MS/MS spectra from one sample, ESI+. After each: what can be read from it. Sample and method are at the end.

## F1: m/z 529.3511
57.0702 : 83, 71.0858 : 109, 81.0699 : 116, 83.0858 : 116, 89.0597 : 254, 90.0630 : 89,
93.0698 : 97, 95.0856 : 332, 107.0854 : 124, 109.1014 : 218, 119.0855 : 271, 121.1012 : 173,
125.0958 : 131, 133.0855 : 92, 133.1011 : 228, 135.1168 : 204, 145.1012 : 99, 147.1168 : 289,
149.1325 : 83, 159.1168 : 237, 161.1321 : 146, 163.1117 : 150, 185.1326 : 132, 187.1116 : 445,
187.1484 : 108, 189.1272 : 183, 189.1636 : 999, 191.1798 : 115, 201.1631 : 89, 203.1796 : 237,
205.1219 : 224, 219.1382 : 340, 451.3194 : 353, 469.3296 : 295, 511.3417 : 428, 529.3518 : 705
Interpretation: Mass differences fit H2O to 511.3417, C2H4O2 to 469.3296. Tentative composition C30H50NaO6+. Another ion of the same compound would help confirm this. Retention time: 7.5 min.

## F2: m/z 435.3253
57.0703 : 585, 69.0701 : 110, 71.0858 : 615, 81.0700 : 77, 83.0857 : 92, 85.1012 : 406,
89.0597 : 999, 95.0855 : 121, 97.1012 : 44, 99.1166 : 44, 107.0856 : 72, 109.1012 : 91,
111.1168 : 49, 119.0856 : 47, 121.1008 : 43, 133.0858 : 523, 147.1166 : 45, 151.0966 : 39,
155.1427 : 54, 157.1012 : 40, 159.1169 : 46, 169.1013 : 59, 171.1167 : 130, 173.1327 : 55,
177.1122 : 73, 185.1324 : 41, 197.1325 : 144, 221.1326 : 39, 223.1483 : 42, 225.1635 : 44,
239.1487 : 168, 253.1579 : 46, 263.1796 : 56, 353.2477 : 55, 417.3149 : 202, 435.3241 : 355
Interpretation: Mass differences fit H2O to 417.3149. Tentative composition C30H43O2+. This scan alone may not settle the call. Retention time: 7.5 min.

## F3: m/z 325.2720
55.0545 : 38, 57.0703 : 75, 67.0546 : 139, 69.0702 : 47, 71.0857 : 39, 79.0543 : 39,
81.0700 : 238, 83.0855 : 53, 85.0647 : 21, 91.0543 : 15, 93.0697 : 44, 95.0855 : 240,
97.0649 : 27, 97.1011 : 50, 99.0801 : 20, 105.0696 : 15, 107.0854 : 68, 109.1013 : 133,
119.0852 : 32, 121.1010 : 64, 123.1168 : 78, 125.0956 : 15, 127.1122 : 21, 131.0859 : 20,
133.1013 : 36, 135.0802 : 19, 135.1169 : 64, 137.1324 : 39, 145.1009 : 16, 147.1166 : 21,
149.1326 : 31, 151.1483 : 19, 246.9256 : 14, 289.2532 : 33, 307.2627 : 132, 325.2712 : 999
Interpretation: By mass alone: 135.1169 C10H15+, 123.1168 C9H15+, 109.1013 C8H13+, 107.0854 C8H11+, 95.0855 C7H11+, 81.0700 C6H9+, 67.0546 C5H7+, 57.0703 C4H9+. Retention time: 7.5 min.

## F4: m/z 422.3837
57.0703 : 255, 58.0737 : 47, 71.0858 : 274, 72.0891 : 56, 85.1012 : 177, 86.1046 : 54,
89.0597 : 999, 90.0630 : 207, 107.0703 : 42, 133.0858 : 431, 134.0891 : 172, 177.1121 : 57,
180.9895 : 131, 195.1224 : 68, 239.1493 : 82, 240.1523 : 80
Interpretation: [M+NH4]+ of C23H48O5; a weak lead is 2-[2-[2-(2-pentadecoxyethoxy)ethoxy]ethoxy]ethanol, CCCCCCCCCCCCCCCOCCOCCOCCOCCO or something close to it. Likely class: Organooxygen compounds. Retention time: 7.5 min.
Candidates for C23H48O5 [M+NH4]+, with the chance of each: 2-[2-[2-(2-pentadecoxyethoxy)ethoxy]ethoxy]ethanol, CCCCCCCCCCCCCCCOCCOCCOCCOCCO (0.60); not listed (0.40)

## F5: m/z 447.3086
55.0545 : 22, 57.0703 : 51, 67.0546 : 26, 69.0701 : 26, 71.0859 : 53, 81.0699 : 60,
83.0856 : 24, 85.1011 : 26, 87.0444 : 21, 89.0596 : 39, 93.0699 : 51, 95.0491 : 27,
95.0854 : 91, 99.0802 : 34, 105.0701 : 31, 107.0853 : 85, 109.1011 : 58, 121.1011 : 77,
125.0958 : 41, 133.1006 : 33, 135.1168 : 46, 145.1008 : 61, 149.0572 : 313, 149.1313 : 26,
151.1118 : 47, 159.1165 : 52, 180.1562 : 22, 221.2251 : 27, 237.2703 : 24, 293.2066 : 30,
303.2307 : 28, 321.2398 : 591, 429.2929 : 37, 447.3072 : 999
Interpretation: Fragments: 321.2398 C18H34NaO3+, 149.0572 C7H10NaO2+, 145.1008 C11H13+, 107.0853 C8H11+, 95.0854 C7H11+, 81.0699 C6H9+. Ion C25H44NaO5+, likely [M+Na]+ of C25H44O5; structure open. Retention time: 7.5 min.

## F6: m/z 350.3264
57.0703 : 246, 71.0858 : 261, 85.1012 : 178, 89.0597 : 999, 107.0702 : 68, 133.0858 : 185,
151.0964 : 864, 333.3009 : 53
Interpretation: [M+NH4]+ of C19H40O4; a weak lead is 2-[2-(2-tridecoxyethoxy)ethoxy]ethanol, CCCCCCCCCCCCCOCCOCCOCCO or something close to it. Retention time: 7.5 min.
Candidates for C19H40O4 [M+NH4]+, with the chance of each: 2-[2-(2-tridecoxyethoxy)ethoxy]ethanol, CCCCCCCCCCCCCOCCOCCOCCO (0.59); 2-[2-[2-(11-methyldodecoxy)ethoxy]ethoxy]ethanol, CC(C)CCCCCCCCCCOCCOCCOCCO (0.07); not listed (0.34)

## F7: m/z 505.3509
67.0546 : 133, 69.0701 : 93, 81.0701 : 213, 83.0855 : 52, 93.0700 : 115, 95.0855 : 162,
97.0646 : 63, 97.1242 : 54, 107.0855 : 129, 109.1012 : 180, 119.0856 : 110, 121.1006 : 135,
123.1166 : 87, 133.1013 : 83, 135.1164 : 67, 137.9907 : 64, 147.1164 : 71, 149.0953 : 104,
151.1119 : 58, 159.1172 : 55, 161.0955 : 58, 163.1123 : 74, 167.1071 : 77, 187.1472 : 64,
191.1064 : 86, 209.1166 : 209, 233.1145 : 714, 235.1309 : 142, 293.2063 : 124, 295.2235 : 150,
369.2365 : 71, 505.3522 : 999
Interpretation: By mass alone: 119.0856 C9H11+, 109.1012 C8H13+, 107.0855 C8H11+, 95.0855 C7H11+, 93.0700 C7H9+, 81.0701 C6H9+, 69.0701 C5H9+, 67.0546 C5H7+. Retention time: 7.5 min.

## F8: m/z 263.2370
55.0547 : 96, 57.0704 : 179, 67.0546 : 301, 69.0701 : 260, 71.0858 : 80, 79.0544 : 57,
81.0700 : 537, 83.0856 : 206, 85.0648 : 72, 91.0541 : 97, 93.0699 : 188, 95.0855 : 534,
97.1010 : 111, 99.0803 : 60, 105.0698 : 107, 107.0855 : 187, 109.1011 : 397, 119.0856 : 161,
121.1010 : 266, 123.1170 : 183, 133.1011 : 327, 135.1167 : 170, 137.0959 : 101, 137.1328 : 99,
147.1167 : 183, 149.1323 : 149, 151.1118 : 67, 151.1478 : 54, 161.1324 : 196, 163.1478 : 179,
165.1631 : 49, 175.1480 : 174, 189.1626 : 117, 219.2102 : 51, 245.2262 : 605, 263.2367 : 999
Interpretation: Mass differences fit H2O to 245.2262. Composition C18H31O+; not identified further. Likely class: Fatty Acyls. Retention time: 7.5 min.

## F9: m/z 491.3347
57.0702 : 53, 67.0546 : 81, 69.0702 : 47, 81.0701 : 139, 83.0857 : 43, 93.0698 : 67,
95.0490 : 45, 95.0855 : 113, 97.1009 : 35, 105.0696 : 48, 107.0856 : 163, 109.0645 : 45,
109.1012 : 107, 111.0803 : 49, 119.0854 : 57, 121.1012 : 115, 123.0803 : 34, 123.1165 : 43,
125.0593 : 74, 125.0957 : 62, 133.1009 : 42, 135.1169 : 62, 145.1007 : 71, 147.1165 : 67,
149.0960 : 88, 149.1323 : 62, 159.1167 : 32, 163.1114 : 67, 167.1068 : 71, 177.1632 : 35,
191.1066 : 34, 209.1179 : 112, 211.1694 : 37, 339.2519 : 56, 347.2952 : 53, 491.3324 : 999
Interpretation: By mass alone: 167.1068 C10H15O2+, 149.0960 C10H13O+, 125.0593 C7H9O2+, 109.1012 C8H13+, 107.0856 C8H11+, 95.0855 C7H11+, 81.0701 C6H9+, 67.0546 C5H7+. Candidate ion formulas, none certain: C27H48NaO6+ (94% of fragment height). Retention time: 7.5 min.

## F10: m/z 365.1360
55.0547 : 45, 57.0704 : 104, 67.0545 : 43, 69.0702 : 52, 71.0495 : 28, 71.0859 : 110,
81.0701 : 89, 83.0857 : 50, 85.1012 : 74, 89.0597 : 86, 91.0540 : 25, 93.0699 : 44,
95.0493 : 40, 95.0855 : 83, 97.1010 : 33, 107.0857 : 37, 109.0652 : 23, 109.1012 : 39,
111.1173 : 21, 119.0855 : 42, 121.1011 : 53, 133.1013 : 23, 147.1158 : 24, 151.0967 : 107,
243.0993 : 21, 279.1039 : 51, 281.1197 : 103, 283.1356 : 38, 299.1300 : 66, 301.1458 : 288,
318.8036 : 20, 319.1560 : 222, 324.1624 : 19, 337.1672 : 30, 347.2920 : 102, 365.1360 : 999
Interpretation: Tentative composition C20H22NaO5+. Retention time: 7.5 min.

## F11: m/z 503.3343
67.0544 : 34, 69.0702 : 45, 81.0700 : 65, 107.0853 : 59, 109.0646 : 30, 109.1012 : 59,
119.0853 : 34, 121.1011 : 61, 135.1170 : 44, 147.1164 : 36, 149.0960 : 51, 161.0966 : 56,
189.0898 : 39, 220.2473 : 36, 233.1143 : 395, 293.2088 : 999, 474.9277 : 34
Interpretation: Tentative composition C28H48NaO6+. Retention time: 7.6 min.

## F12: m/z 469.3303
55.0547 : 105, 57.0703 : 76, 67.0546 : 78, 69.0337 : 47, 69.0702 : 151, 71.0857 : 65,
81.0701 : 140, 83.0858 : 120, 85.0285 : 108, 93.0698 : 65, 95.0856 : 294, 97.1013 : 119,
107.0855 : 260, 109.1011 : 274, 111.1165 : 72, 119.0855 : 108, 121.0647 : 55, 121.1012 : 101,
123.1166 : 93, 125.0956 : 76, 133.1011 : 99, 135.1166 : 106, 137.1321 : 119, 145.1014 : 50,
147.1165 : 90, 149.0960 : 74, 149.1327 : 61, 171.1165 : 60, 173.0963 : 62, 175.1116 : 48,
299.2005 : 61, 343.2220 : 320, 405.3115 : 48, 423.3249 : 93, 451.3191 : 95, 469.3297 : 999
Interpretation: Mass differences fit H2O to 451.3191, CH2O2 to 423.3249. Tentative composition C30H45O4+. This scan alone may not settle the call. Retention time: 7.6 min.

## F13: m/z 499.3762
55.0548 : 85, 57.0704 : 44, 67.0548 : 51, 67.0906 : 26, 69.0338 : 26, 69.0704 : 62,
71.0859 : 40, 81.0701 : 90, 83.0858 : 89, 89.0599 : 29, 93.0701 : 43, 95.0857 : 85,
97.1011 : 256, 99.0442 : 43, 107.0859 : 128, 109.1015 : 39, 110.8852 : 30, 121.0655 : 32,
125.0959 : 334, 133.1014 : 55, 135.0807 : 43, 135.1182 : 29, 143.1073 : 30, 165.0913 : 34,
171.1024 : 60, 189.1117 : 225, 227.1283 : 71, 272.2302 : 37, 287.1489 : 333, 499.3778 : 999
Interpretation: Tentative composition C32H51O4+. This scan alone may not settle the call. Retention time: 7.6 min.

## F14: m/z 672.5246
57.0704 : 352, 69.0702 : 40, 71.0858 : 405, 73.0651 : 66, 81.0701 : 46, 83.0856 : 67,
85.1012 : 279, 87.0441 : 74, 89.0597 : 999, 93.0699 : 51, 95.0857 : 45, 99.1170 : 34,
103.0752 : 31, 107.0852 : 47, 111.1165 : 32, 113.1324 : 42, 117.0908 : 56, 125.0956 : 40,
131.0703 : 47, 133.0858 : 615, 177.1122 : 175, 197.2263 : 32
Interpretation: [M+NH4]+ of C34H70O11; a weak lead is CCCCCCCCCCCCCCOCCOCCOCCOCCOCCOCCOCCOCCOCCOCCO or something close to it. Likely class: Organooxygen compounds. Retention time: 7.6 min.
Candidates for C34H70O11 [M+NH4]+, with the chance of each: CCCCCCCCCCCCCCOCCOCCOCCOCCOCCOCCOCCOCCOCCOCCO (0.59); not listed (0.41)

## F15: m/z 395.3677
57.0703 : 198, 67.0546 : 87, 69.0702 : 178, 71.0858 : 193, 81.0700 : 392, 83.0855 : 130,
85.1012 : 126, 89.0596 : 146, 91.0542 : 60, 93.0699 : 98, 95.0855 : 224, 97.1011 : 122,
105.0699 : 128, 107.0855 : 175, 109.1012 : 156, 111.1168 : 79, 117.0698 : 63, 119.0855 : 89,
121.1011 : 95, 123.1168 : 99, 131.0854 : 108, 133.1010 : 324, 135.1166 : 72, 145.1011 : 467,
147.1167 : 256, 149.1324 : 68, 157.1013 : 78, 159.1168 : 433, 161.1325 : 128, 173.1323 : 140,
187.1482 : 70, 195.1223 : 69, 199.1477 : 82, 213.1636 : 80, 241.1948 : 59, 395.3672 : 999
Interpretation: Ion C29H47+, likely [M+H-2H2O]+ of C29H50O2; structure open. Retention time: 7.6 min.

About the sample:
Source given for the study: environmental samples
Acquired on: Q Exactive
Method: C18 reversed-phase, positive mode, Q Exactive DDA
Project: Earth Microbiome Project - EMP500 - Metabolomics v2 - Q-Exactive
